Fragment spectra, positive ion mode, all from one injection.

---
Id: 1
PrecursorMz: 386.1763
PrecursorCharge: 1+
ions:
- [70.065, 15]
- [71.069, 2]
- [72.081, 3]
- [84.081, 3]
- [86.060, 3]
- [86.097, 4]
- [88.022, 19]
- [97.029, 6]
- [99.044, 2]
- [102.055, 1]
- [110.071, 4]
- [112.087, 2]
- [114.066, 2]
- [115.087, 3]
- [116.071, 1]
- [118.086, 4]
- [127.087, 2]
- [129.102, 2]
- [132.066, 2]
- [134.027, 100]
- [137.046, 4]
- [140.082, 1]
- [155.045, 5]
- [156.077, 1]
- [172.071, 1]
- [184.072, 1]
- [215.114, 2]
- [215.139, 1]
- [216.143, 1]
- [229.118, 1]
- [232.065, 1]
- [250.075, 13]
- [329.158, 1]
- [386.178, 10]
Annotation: Fragments with one fitting formula: 97.029 C5H5O2+, 70.065 C4H8N+. Possible markers: 70.065 (proline immonium). Retention time: 0.6 min.

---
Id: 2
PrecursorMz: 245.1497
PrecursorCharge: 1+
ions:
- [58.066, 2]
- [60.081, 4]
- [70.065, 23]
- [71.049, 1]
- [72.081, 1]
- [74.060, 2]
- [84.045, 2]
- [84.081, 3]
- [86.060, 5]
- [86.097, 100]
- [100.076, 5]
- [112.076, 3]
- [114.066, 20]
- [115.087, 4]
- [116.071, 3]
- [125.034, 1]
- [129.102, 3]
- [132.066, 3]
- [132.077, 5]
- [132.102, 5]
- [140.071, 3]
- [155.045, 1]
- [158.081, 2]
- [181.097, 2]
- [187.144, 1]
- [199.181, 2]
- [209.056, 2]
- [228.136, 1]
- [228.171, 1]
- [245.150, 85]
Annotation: Ion C11H21N2O4+, likely [M+H]+ of C11H20N2O4; structure open. Likely class: Carboxylic acids and derivatives. Estimated probability 0.84. Retention time: 0.7 min.
Annotated peaks: 70.065 = C4H8N+ | 86.060 = C4H8NO+ | 86.097 = C5H12N+ | 100.076 = C5H10NO+ | 115.087 = C5H11N2O+ | 132.102 = C6H14NO2+ | 245.150 = C11H21N2O4+ precursor

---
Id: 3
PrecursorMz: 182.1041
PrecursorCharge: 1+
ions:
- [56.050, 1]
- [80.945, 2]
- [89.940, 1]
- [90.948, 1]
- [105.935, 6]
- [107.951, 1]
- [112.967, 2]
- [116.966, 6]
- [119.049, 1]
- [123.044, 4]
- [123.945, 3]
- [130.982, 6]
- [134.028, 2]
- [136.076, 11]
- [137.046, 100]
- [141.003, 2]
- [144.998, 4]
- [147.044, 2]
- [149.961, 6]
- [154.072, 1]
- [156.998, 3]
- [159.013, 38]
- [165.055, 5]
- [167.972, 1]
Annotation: Losses from the precursor: C2H7N to 137.046. Fragments with one fitting formula: 137.046 C5H5N4O+, 136.076 C8H10NO+. Retention time: 0.9 min.

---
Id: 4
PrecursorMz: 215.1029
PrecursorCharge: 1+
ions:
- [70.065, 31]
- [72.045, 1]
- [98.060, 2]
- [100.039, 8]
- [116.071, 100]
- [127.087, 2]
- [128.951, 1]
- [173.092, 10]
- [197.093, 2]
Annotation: [M+H]+ of C9H14N2O4; probably 1-(2-acetamidoacetyl)pyrrolidine-2-carboxylic acid, CC(=O)NCC(=O)N1CCCC1C(=O)O or a near isomer. Likely class: Carboxylic acids and derivatives. Estimated probability 0.77. Retention time: 1.0 min.
Ranked candidates for C9H14N2O4 [M+H]+: 77% 1-(2-acetamidoacetyl)pyrrolidine-2-carboxylic acid, CC(=O)NCC(=O)N1CCCC1C(=O)O | 23% none of these
Annotated peaks: 70.065 = C4H8N+ | 100.039 = C4H6NO2+ | 116.071 = C5H10NO2+ (loss of C4H5NO2) | 173.092 = C7H13N2O3+ (loss of C2H2O)

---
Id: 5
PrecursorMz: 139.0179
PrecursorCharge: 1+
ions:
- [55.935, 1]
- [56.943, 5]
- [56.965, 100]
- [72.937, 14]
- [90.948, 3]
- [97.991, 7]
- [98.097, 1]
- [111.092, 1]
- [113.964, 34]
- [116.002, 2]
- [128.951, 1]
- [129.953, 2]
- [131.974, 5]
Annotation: Likely inorganic or metal-containing ion. Estimated probability 0.80. Retention time: 14.5 min.

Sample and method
Source: Paenibacillus alvei
Acquired on: Q Exactive
Sample metadata: method: C18 positive mode Q Exactive; extract: methanol-water 1:1; time: 8 days; material: spent coffee grounds; treatment: inoculated with Paenibacillus
Dataset: Paenibacillus in spent coffee grounds
